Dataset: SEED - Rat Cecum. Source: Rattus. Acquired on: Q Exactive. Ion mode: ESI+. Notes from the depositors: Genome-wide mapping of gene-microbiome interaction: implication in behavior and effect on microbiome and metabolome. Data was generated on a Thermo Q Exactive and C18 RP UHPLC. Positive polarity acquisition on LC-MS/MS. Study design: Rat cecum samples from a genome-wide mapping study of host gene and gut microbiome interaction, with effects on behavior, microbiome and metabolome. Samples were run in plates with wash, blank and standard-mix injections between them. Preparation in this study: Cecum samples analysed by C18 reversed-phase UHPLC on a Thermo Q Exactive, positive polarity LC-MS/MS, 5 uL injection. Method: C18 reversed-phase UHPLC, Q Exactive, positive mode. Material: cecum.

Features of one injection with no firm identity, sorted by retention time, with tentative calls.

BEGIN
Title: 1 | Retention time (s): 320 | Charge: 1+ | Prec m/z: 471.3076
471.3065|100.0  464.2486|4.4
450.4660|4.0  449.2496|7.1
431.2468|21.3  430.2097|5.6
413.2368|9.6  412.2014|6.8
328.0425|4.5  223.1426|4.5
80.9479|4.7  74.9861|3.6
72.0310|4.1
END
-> Tentative composition C27H44NaO5+. A better scan would help confirm this.

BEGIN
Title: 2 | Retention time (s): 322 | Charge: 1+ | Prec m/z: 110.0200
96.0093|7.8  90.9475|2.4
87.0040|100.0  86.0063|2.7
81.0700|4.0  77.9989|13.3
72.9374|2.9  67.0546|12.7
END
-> Probably not a sample metabolite as such: magnesium adduct ion, MgC2H4N3O+. A better scan would help confirm this. Estimated probability 0.90.

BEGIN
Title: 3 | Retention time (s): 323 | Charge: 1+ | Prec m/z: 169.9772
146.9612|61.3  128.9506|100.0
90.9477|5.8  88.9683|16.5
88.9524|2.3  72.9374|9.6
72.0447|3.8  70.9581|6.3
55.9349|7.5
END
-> Likely inorganic or metal-containing ion. Estimated probability 0.80.

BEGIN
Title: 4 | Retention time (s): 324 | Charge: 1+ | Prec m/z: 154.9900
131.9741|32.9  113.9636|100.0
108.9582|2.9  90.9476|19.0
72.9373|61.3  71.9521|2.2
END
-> Likely inorganic or metal-containing ion. Estimated probability 0.80.

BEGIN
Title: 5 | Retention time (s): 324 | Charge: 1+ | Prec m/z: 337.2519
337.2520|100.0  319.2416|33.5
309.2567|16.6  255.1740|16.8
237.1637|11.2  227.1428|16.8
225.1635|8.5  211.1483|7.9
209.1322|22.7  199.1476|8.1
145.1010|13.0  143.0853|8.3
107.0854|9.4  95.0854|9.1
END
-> Tentative composition C24H33O+. A better scan would help confirm this. Estimated probability 0.89.
Assigned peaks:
  m/z 95.0854 C7H11+
  m/z 107.0854 C8H11+
  m/z 143.0853 C11H11+
  m/z 145.1010 C11H13+
  m/z 199.1476 C15H19+
  m/z 209.1322 C16H17+
  m/z 211.1483 C16H19+
  m/z 225.1635 C17H21+
  m/z 227.1428 C16H19O+
  m/z 237.1637 C18H21+
  m/z 255.1740 C18H23O+
  m/z 309.2567 C23H33+
  m/z 319.2416 C24H31+
  m/z 337.2520 precursor

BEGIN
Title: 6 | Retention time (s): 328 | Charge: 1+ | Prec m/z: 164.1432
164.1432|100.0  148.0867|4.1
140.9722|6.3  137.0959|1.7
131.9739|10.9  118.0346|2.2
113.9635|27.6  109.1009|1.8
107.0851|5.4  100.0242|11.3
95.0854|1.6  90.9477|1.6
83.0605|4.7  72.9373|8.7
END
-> Composition C11H18N+; not identified further. Another ion of the same compound would help confirm this.

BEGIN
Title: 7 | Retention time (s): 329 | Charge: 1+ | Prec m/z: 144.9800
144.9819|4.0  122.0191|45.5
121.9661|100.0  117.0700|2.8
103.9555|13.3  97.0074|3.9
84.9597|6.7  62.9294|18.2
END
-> Likely inorganic or metal-containing ion. Estimated probability 0.80.

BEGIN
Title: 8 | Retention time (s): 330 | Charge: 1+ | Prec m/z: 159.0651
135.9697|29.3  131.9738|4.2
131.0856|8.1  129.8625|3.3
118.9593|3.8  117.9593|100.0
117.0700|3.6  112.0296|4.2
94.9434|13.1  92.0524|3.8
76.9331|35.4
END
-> Likely inorganic or metal-containing ion. Estimated probability 0.80.

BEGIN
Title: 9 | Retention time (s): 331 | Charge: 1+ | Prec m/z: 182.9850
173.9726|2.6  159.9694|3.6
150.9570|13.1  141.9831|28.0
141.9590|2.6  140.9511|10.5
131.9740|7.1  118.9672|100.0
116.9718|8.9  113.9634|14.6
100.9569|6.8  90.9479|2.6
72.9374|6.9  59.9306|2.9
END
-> Likely inorganic or metal-containing ion. Estimated probability 0.80.

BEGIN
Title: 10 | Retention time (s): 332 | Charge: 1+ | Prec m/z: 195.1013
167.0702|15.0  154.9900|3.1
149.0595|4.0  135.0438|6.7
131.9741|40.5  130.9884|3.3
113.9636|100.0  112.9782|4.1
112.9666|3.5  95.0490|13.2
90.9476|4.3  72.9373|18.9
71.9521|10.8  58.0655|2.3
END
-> C11H15O3+; most likely C11H14O3 as [M+H]+. No structure assigned. Much of the strong signal is not assigned to this ion.

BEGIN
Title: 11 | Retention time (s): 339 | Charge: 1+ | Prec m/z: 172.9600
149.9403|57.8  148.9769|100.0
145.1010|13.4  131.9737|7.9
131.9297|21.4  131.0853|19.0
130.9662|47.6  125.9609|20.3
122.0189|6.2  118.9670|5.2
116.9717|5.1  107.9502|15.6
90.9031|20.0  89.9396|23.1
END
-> Likely inorganic or metal-containing ion. Estimated probability 0.80.

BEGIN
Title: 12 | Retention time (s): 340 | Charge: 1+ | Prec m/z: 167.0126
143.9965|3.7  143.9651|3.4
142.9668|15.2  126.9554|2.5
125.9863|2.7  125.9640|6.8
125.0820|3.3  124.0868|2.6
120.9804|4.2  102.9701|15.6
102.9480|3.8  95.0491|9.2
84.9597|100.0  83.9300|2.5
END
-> Likely inorganic or metal-containing ion. Estimated probability 0.80.

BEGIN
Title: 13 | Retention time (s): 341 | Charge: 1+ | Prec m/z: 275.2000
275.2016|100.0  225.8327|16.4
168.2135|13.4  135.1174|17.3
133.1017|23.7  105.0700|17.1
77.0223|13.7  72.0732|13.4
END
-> C18H27O2+; most likely C18H26O2 as [M+H]+. No structure assigned. Estimated probability 0.79.
Candidates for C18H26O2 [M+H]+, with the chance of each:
  Cinmethylin, Cc1ccccc1COC1CC2(C(C)C)CCC1(C)O2, p=42%
  Empenthrin, C#CC(OC(=O)C1C(C=C(C)C)C1(C)C)C(C)=CCC, p=16%
  C=CC1(C(C)=COC)C(=O)C2CCC1(C)C(=C)C2(C)C, p=4%
  something else, p=38%
Assigned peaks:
  m/z 105.0700 C8H9+
  m/z 133.1017 C10H13+
  m/z 135.1174 C10H15+
  m/z 275.2016 precursor

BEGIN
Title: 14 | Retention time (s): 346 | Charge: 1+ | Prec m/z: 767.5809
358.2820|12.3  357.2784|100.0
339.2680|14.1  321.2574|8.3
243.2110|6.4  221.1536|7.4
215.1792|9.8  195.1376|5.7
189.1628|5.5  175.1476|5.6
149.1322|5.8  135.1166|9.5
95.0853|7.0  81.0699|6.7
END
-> Tentatively CC(CCC(=O)OC1CCC2(C)C(CCC3C2CC(O)C2(C)C(C(C)CCC(=O)O)CCC32)C1)C1CCC2C3CCC4CC(O)CCC4(C)C3CC(O)C12C or a related isomer (C48H78O7, [M+H]+). Class: Steroids and steroid derivatives. Estimated probability 0.51.
Assigned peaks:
  m/z 81.0699 C6H9+
  m/z 95.0853 C7H11+
  m/z 135.1166 C10H15+
  m/z 149.1322 C11H17+
  m/z 175.1476 C13H19+
  m/z 189.1628 C14H21+
  m/z 195.1376 C12H19O2+
  m/z 215.1792 C16H23+
  m/z 221.1536 C14H21O2+
  m/z 243.2110 C18H27+
  m/z 321.2574 C24H33+
  m/z 339.2680 C24H35O+
  m/z 357.2784 C24H37O2+

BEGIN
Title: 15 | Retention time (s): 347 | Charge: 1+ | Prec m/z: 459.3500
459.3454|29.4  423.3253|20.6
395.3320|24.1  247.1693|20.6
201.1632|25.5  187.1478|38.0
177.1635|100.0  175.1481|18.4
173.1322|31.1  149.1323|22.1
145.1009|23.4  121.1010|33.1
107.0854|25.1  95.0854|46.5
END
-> Formula candidates: C26H51O4S+ (91% of fragment height). The first would be C26H50O4S as [M+H]+. Under C26H51O4S+: main product ions: 247.1693 C16H23O2+, 201.1632 C15H21+, 187.1478 C14H19+, 177.1635 C13H21+, 175.1481 C13H19+, 173.1322 C13H17+, 149.1323 C11H17+, 145.1009 C11H13+, 121.1010 C9H13+, 107.0854 C8H11+, 95.0854 C7H11+.

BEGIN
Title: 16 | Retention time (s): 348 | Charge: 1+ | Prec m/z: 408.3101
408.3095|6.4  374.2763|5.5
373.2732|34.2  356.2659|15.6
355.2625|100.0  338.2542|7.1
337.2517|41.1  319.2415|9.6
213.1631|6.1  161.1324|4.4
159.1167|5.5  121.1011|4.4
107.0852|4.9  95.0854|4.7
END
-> Tentatively 7alpha-hydroxy-3-oxo-5beta-cholan-24-oate, CC(CCC(=O)O)C1CCC2C3C(O)CC4CC(=O)CCC4(C)C3CCC12C or a related isomer (C24H38O4, [M+NH4]+). Estimated probability 0.68.
Candidates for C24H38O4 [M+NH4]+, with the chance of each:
  Apocholic acid, CC(CCC(=O)O)C1CCC2=C3CCC4CC(O)CCC4(C)C3CC(O)C21C, p=30%
  7alpha-hydroxy-3-oxo-5beta-cholan-24-oate, CC(CCC(=O)O)C1CCC2C3C(O)CC4CC(=O)CCC4(C)C3CCC12C, p=12%
  something else, p=58%
Assigned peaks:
  m/z 95.0854 C7H11+
  m/z 107.0852 C8H11+
  m/z 121.1011 C9H13+
  m/z 159.1167 C12H15+
  m/z 161.1324 C12H17+
  m/z 213.1631 C16H21+
  m/z 319.2415 C24H31+
  m/z 337.2517 C24H33O+
  m/z 355.2625 C24H35O2+
  m/z 373.2732 C24H37O3+
  m/z 408.3095 precursor

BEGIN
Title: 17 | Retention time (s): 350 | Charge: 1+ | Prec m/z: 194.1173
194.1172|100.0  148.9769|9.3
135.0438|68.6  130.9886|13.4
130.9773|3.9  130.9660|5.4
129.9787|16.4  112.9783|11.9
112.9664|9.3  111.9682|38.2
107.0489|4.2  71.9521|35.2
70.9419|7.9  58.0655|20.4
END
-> C11H16NO2+; most likely C11H16NO2 as [M]+. No structure assigned.

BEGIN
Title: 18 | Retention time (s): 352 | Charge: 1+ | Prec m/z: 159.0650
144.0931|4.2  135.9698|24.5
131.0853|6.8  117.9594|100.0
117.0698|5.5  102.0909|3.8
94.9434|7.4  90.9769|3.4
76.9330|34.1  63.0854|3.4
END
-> Likely inorganic or metal-containing ion. Estimated probability 0.80.

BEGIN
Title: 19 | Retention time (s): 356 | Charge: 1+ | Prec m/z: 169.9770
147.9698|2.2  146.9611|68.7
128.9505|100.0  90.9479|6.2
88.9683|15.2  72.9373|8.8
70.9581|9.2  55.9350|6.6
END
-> Likely inorganic or metal-containing ion. Estimated probability 0.80.

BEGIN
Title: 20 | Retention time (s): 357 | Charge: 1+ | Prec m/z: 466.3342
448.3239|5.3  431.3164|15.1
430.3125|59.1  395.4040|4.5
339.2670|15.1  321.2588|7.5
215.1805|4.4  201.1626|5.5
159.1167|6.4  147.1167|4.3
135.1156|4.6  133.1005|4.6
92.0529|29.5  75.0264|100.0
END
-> Tentatively CSCCNC(=O)CCC(C)C1CCC2C3CCC4CC(O)CCC4(C)C3CC(O)C12C or a related isomer (C27H47NO3S, [M+H]+). Class: Steroids and steroid derivatives. Estimated probability 0.52.
Candidates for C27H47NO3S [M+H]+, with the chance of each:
  CSCCNC(=O)CCC(C)C1CCC2C3CCC4CC(O)CCC4(C)C3CC(O)C12C, p=40%
  CSCCNC(=O)CCC(C)C1CCC2C3C(O)CC4CC(O)CCC4(C)C3CCC12C, p=19%
  something else, p=41%
Assigned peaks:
  m/z 75.0264 C3H7S+
  m/z 92.0529 C3H10NS+
  m/z 133.1005 C10H13+
  m/z 147.1167 C11H15+
  m/z 159.1167 C12H15+
  m/z 201.1626 C15H21+
  m/z 339.2670 C24H35O+
  m/z 430.3125 C27H44NOS+
  m/z 448.3239 C27H46NO2S+

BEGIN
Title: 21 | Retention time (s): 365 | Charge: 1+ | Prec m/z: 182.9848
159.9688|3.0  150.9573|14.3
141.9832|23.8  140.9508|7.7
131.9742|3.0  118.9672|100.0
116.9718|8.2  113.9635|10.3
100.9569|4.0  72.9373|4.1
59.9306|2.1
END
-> Likely inorganic or metal-containing ion. Estimated probability 0.80.

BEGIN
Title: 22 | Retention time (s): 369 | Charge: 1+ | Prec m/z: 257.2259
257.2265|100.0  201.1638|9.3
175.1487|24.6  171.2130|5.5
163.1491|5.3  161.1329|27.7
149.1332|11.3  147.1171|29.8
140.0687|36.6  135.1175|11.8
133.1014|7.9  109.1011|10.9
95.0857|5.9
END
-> Composition C19H29+; not identified further. Estimated probability 1.00.
Candidates, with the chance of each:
  Androstane-3,17-diol, CC12CCC3C(CCC4CC(O)CCC43C)C1CCC2O as [M+H-2H2O]+, p=30%
  Androstenol, CC12C=CCC1C1CCC3CC(O)CCC3(C)C1CC2 as [M+H-H2O]+, p=11%
  CC12CCCC=C1CCC1C2CCC2(C)C(O)CCC12 as [M+H-H2O]+, p=9%
  CC12CCCCC1=CCC1C2=CCC2(C)CCCC12 as [M+H]+, p=4%
  something else, p=46%
Assigned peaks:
  m/z 95.0857 C7H11+
  m/z 109.1011 C8H13+
  m/z 133.1014 C10H13+
  m/z 135.1175 C10H15+
  m/z 147.1171 C11H15+
  m/z 149.1332 C11H17+
  m/z 161.1329 C12H17+
  m/z 175.1487 C13H19+
  m/z 201.1638 C15H21+
  m/z 257.2265 precursor

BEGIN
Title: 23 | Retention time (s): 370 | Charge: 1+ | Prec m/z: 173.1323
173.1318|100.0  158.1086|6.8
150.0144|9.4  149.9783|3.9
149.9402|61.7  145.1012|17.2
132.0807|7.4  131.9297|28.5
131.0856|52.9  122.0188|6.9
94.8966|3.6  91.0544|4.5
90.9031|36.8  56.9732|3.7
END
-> Composition C13H17+; not identified further. A better scan would help confirm this.

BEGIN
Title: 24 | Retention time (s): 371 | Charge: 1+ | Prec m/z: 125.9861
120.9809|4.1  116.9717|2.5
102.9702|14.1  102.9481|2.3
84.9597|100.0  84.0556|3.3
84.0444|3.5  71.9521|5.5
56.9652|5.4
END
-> Probably not a sample metabolite as such: calcium adduct ion, CaC3H4NO2+. Estimated probability 0.65.

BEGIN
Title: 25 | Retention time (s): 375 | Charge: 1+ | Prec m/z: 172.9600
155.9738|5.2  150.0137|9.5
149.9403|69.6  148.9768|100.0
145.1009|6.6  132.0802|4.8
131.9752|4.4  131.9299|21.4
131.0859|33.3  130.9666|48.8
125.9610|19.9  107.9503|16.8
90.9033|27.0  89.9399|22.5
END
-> Likely inorganic or metal-containing ion. Estimated probability 0.80.

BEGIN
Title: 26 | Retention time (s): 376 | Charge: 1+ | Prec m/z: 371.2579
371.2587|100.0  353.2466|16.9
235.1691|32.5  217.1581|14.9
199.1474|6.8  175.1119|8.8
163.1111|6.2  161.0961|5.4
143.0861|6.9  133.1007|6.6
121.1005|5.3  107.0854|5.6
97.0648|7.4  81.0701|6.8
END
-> [M+H]+ of C24H34O3, probably 3-oxochola-4,6-dien-24-oate, CC(CCC(=O)O)C1CCC2C3C=CC4=CC(=O)CCC4(C)C3CCC12C. Class: Steroids and steroid derivatives. Estimated probability 0.82.
Candidates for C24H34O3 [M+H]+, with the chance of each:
  3-oxochola-4,6-dien-24-oate, CC(CCC(=O)O)C1CCC2C3C=CC4=CC(=O)CCC4(C)C3CCC12C, p=82%
  something else, p=18%
Assigned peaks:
  m/z 81.0701 C6H9+
  m/z 97.0648 C6H9O+
  m/z 107.0854 C8H11+
  m/z 121.1005 C9H13+
  m/z 133.1007 C10H13+
  m/z 143.0861 C11H11+
  m/z 161.0961 C11H13O+
  m/z 163.1111 C11H15O+
  m/z 175.1119 C12H15O+
  m/z 199.1474 C15H19+
  m/z 217.1581 C15H21O+
  m/z 235.1691 C15H23O2+
  m/z 353.2466 C24H33O2+
  m/z 371.2587 precursor

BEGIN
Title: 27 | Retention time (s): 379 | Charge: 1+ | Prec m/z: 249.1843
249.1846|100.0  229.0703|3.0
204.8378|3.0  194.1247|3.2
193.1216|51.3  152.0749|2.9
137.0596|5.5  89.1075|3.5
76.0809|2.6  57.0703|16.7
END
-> [M+H]+ of C16H24O2, probably 3',5'-Bis(tert-butyl)-4'-hydroxyacetophenone, CC(=O)c1cc(C(C)(C)C)c(O)c(C(C)(C)C)c1. Estimated probability 0.75.
Candidates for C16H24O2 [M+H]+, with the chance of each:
  3',5'-Bis(tert-butyl)-4'-hydroxyacetophenone, CC(=O)c1cc(C(C)(C)C)c(O)c(C(C)(C)C)c1, p=75%
  1-(3,5-ditert-butyl-2-hydroxyphenyl)ethanone, CC(=O)c1cc(C(C)(C)C)cc(C(C)(C)C)c1O, p=3%
  7-tert-butyl-2,2,8-trimethyl-3,4-dihydrochromen-6-ol, Cc1c2c(cc(O)c1C(C)(C)C)CCC(C)(C)O2, p=3%
  something else, p=19%
Assigned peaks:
  m/z 57.0703 C4H9+ (*C(C)(C)C)
  m/z 137.0596 C8H9O2+
  m/z 193.1216 C12H17O2+ (*c1cc(C(C)=O)cc(C(C)(C)C)c1O)
  m/z 249.1846 precursor

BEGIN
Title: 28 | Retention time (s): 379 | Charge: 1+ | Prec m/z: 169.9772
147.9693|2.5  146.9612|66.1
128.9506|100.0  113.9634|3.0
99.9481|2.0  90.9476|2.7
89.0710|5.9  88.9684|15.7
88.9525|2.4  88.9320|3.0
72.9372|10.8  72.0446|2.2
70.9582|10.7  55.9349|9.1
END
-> Likely inorganic or metal-containing ion. Estimated probability 0.80.

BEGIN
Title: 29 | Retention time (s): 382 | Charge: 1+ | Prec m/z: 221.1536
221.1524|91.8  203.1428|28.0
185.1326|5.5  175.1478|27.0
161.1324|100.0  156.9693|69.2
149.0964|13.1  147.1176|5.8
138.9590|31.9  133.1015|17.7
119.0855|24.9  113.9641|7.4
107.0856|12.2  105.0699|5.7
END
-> C14H21O2+; most likely C14H20O2 as [M+H]+. No structure assigned. Estimated probability 0.88.
Assigned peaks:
  m/z 105.0699 C8H9+
  m/z 107.0856 C8H11+
  m/z 119.0855 C9H11+
  m/z 133.1015 C10H13+
  m/z 147.1176 C11H15+
  m/z 149.0964 C10H13O+
  m/z 161.1324 C12H17+
  m/z 175.1478 C13H19+
  m/z 185.1326 C14H17+
  m/z 203.1428 C14H19O+
  m/z 221.1524 precursor
